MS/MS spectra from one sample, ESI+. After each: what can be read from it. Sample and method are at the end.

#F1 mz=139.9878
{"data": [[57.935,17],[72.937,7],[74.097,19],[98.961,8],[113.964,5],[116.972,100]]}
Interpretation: Likely nickel adduct ion: NiC4H6N2+. Retention 532 s.

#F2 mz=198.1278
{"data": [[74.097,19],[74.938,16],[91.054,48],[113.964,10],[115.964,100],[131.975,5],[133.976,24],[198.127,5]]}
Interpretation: The ion is C14H16N+. Some main peaks are unassigned, so the spectrum may be mixed. Retention 533 s.

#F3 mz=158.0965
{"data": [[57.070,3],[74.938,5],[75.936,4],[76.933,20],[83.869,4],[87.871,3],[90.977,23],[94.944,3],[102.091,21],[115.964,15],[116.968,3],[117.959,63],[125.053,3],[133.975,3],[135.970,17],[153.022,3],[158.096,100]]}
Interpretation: Likely inorganic or metal-containing ion. Retention 534 s.

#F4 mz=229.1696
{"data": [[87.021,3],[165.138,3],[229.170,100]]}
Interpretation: Ion C15H21N2+, likely [M+H]+ of C15H20N2; structure open. A better scan would help confirm this. Retention 535 s.
Chance of each structure for C15H20N2 [M+H]+: 2-propan-2-yl-8-propylquinolin-4-amine, CCCc1cccc2c(N)cc(C(C)C)nc12, p=0.15; N,5,8-trimethyl-2-propylquinolin-4-amine, CCCc1cc(NC)c2c(C)ccc(C)c2n1, p=0.04; N,5,7-trimethyl-2-propylquinolin-4-amine, CCCc1cc(NC)c2c(C)cc(C)cc2n1, p=0.03; none of these, p=0.78
Annotated peaks: m/z 165.138 C10H17N2+; m/z 229.170 C15H21N2+ (precursor)

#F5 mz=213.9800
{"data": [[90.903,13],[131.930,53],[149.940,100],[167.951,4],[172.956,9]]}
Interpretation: Likely inorganic or metal-containing ion. Retention 535 s.

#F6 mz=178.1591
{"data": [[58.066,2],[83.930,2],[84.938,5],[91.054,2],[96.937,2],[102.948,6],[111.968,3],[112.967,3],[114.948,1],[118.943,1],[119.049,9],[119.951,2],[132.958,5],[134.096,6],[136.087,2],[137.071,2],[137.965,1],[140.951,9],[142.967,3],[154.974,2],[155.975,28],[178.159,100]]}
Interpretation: The ion is C12H20N+. A better scan would help confirm this. Retention 537 s.

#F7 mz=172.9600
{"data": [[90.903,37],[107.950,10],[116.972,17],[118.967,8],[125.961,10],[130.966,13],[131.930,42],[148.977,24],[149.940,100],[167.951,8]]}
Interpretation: Likely inorganic or metal-containing ion. Retention 538 s.

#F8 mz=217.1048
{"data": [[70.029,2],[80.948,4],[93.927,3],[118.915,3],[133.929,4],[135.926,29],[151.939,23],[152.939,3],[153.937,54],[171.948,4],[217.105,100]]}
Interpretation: Likely inorganic or metal-containing ion. Retention 539 s.

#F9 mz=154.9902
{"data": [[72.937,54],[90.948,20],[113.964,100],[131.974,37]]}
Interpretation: Likely inorganic or metal-containing ion. Retention 539 s.

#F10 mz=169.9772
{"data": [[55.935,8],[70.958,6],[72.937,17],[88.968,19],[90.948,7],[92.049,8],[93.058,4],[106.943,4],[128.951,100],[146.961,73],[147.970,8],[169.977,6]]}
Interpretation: Likely inorganic or metal-containing ion. Retention 543 s.

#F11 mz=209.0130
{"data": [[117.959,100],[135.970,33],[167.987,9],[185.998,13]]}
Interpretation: Likely inorganic or metal-containing ion. Retention 543 s.

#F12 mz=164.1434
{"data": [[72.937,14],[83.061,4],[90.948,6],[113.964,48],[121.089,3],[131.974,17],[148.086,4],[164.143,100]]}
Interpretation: Likely inorganic or metal-containing ion. Retention 543 s.

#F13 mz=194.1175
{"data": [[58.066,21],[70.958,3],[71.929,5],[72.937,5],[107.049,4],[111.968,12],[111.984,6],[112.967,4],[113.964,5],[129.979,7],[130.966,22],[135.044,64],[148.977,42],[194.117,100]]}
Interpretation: Ion C11H16NO2+, likely [M]+ of C11H16NO2; structure open. Retention 544 s.
Chance of each structure for C11H16NO2 [M]+: (4-carboxyphenyl)methyl-trimethylazanium, C[N+](C)(C)Cc1ccc(C(=O)O)cc1, p=0.53; none of these, p=0.47
Annotated peaks: m/z 58.066 C3H8N+; m/z 107.049 C7H7O+; m/z 135.044 C8H7O2+; m/z 194.117 C11H16NO2+ (precursor)

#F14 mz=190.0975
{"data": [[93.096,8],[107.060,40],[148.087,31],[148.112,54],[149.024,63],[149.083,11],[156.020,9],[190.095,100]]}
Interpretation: The ion is C10H12N3O+. A better scan would help confirm this. Retention 545 s.

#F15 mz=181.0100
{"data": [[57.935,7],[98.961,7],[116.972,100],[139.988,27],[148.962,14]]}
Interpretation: Likely inorganic or metal-containing ion. Retention 546 s.

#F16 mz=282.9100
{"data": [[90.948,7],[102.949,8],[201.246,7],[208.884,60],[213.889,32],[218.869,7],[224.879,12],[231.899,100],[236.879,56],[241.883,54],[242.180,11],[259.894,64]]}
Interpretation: Likely inorganic or metal-containing ion. Retention 549 s.

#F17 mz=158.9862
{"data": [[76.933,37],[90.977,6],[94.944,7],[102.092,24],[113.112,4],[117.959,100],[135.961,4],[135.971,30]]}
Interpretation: Likely inorganic or metal-containing ion. Retention 549 s.

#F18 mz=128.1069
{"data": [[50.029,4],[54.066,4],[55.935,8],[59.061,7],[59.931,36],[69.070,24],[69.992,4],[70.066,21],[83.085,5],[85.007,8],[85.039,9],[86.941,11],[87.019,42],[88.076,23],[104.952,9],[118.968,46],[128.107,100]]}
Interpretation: Best ion formula, uncertain: C7H14NO+. Retention 550 s.

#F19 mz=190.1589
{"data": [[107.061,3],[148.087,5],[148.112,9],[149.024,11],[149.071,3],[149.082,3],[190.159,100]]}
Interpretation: The ion is C13H20N+. A better scan would help confirm this. Retention 552 s.

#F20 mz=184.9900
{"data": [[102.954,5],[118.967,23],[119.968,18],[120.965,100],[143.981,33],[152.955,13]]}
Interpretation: Likely inorganic or metal-containing ion. Retention 552 s.

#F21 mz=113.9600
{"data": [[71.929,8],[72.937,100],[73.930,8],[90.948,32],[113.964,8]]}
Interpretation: Likely inorganic or metal-containing ion. Retention 553 s.

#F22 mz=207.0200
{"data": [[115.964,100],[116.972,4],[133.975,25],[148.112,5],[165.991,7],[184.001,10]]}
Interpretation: Likely inorganic or metal-containing ion. A better scan would help confirm this. Retention 553 s.

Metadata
Sample origin: Rattus
Acquired on: Q Exactive
Preparation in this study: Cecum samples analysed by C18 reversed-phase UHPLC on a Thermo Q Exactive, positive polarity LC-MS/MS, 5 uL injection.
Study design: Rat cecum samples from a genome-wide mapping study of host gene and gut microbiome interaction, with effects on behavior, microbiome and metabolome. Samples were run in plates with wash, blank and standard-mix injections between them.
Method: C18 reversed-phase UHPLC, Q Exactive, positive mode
Material: cecum
Study: SEED - Rat Cecum
Accession: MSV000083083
